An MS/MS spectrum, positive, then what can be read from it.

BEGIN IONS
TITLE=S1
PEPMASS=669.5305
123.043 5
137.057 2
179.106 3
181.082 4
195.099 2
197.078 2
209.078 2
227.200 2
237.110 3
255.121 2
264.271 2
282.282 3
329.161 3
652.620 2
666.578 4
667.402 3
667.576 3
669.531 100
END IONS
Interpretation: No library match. No confident formula. tR 10.3 min.

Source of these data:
Species: Homo sapiens
Mass spectrometer: maXis
Clinical group: preterm infant
Method: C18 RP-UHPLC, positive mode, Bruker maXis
Material: infant stool
Dataset: CMI - IPH - The Association Between Milk Feedings in the Preterm Population
Repository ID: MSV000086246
